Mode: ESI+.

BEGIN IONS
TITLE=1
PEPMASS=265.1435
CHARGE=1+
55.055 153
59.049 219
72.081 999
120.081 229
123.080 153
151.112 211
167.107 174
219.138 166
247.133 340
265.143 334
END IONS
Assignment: Mass differences fit H2O to 247.133, CH2O2 to 219.138. Fragments with one fitting formula: 151.112 C10H15O+, 123.080 C8H11O+, 120.081 C8H10N+, 72.081 C4H10N+, 59.049 C3H7O+, 55.055 C4H7+. Possible markers: 120.081 (phenylalanine immonium). No confident formula. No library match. Eluted at 2.6 min.

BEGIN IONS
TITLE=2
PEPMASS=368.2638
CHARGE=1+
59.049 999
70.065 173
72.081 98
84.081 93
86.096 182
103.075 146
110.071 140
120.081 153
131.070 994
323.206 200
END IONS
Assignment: Mass differences fit C2H7N to 323.206. Tentative formulas, best first: C17H38NO7+ (92% of fragment height). Assuming C17H38NO7+: fragment formulas: 323.206 C15H31O7+, 131.070 C6H11O3+, 103.075 C5H11O2+, 59.049 C3H7O+. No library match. Eluted at 2.6 min.

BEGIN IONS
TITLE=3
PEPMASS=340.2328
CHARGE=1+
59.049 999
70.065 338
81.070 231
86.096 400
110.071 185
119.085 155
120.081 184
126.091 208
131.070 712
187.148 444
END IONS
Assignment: Tentative composition C15H34NO7+. Eluted at 2.7 min.
Annotated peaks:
  131.070 C6H11O3+
  119.085 C9H11+
  81.070 C6H9+
  59.049 C3H7O+

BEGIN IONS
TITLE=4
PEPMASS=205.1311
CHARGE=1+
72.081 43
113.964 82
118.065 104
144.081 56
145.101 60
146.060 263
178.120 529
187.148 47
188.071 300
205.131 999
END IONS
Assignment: Tentative composition C10H18N2NaO+. A better scan would help confirm this. Eluted at 2.7 min.

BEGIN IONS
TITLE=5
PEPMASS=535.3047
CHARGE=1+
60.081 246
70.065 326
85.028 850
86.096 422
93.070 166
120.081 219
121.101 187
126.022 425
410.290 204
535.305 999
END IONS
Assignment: Ion C25H47N2O8S+, likely [M+H]+ of C25H46N2O8S; structure open. A better scan would help confirm this. Eluted at 2.7 min.
Annotated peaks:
  535.305 precursor
  410.290 C23H40NO5+ loss of C2H7NO3S
  126.022 C2H8NO3S+
  121.101 C9H13+
  120.081 C8H10N+
  93.070 C7H9+
  86.096 C5H12N+
  85.028 C4H5O2+
  70.065 C4H8N+
  60.081 C3H10N+
Chance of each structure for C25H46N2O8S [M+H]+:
  C[N+](C)(C)CC(CC(=O)[O-])OC(=O)CCCCCCCC=CCCCCCC(=O)NCCS(=O)(=O)O (in silico): 0.13
  none of these: 0.87

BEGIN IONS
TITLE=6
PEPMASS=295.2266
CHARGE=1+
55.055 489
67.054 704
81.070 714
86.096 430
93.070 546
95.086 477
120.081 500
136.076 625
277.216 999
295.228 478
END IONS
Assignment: Mass differences fit H2O to 277.216. Fragments with one fitting formula: 95.086 C7H11+, 93.070 C7H9+, 86.096 C5H12N+, 81.070 C6H9+, 67.054 C5H7+, 55.055 C4H7+. Possible markers: 86.096 (leucine or isoleucine immonium). No confident formula. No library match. Eluted at 2.7 min.

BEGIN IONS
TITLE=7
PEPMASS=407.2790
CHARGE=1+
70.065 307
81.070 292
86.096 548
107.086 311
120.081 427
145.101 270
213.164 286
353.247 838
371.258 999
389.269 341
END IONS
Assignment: Mass differences fit H2O to 389.269, 2 H2O to 371.258, 3 H2O to 353.247. Fragments with one fitting formula: 145.101 C11H13+, 120.081 C8H10N+, 107.086 C8H11+, 86.096 C5H12N+, 81.070 C6H9+, 70.065 C4H8N+. Possible markers: 120.081 (phenylalanine immonium), 86.096 (leucine or isoleucine immonium), 70.065 (proline immonium). No confident formula. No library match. Eluted at 2.7 min.

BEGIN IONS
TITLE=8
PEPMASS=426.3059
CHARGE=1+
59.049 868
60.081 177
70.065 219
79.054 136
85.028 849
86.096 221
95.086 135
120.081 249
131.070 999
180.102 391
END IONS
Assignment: Tentative formulas, best first: C20H44NO8+ (100% of fragment height). Assuming C20H44NO8+: assigned ions: 180.102 C10H14NO2+, 131.070 C6H11O3+, 95.086 C7H11+, 85.028 C4H5O2+, 79.054 C6H7+, 59.049 C3H7O+. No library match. Eluted at 2.7 min.

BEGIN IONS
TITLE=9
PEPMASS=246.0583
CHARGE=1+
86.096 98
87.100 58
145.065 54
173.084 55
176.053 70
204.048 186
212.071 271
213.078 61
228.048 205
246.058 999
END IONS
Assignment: Ion C13H12NO2S+, likely [M+H]+ of C13H11NO2S; structure open. Eluted at 2.7 min.
Annotated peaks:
  246.058 precursor
  228.048 C13H10NOS+ loss of H2O
  213.078 C13H11NO2+•
  212.071 C13H10NO2+ loss of H2S
  204.048 C11H10NOS+ loss of C2H2O
  176.053 C10H10NS+ loss of C3H2O2
  173.084 C11H11NO+•
  145.065 C10H9O+ loss of C3H3NOS

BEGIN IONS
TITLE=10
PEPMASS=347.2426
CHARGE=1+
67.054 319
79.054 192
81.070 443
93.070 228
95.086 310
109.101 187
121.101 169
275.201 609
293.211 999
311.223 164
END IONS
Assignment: Ion C18H35O6+, likely [M+H]+ of C18H34O6; structure open. Likely class: Fatty Acyls. Eluted at 2.7 min.
Annotated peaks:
  311.223 C18H31O4+ loss of 2 H2O
  293.211 C18H29O3+ loss of 3 H2O
  275.201 C18H27O2+ loss of H8O4
  121.101 C9H13+
  109.101 C8H13+
  95.086 C7H11+
  93.070 C7H9+
  81.070 C6H9+
  79.054 C6H7+
  67.054 C5H7+
Chance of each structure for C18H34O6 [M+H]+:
  Phloionic acid, O=C(O)CCCCCCCC(O)C(O)CCCCCCCC(=O)O: 0.30
  none of these: 0.70

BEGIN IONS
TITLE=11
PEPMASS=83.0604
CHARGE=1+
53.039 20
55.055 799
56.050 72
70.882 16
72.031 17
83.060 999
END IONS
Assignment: Ion C4H7N2+, likely [M+H]+ of C4H6N2; structure open. Eluted at 2.7 min.

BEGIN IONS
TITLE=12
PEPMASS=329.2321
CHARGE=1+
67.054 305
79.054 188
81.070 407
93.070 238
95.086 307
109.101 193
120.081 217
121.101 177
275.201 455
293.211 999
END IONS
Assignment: Mass differences fit 2 H2O to 293.211, 3 H2O to 275.201. Fragments with one fitting formula: 121.101 C9H13+, 120.081 C8H10N+, 109.101 C8H13+, 95.086 C7H11+, 93.070 C7H9+, 81.070 C6H9+, 79.054 C6H7+, 67.054 C5H7+. Possible markers: 120.081 (phenylalanine immonium). No confident formula. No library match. Eluted at 2.7 min.

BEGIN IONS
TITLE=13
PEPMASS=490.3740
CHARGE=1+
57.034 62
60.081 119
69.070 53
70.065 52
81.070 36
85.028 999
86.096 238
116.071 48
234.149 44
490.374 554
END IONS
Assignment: Tentative composition C26H52NO7+. A better scan would help confirm this. Eluted at 2.8 min.
Annotated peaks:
  490.374 precursor
  234.149 C14H20NO2+
  116.071 C5H10NO2+
  86.096 C5H12N+
  85.028 C4H5O2+
  70.065 C4H8N+
  69.070 C5H9+
  60.081 C3H10N+
  57.034 C3H5O+

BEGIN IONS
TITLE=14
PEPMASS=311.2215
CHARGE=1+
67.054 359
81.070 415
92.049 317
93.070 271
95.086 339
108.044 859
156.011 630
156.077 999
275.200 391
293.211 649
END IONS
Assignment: Composition C18H31O4+; not identified further. Eluted at 2.8 min.
Annotated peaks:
  293.211 C18H29O3+ loss of H2O
  275.200 C18H27O2+ loss of 2 H2O
  95.086 C7H11+
  93.070 C7H9+
  81.070 C6H9+
  67.054 C5H7+

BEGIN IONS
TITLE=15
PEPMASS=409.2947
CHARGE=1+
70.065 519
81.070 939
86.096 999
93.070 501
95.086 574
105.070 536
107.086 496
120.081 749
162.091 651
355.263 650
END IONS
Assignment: Mass differences fit 3 H2O to 355.263. Fragments with one fitting formula: 120.081 C8H10N+, 107.086 C8H11+, 105.070 C8H9+, 95.086 C7H11+, 93.070 C7H9+, 86.096 C5H12N+, 81.070 C6H9+, 70.065 C4H8N+. Possible markers: 120.081 (phenylalanine immonium), 86.096 (leucine or isoleucine immonium), 70.065 (proline immonium). No confident formula. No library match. Eluted at 2.8 min.

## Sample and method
Species: Mus musculus
Instrument: Q Exactive
Preparation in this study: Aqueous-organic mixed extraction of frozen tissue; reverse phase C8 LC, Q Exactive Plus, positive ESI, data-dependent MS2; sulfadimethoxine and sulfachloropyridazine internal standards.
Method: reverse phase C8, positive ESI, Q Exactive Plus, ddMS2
Time: 89 days post infection
Health: healthy
Treatment: uninfected control
Material: cecum tissue
Dataset: Mice GIMap Large-Intestine Positive
Repository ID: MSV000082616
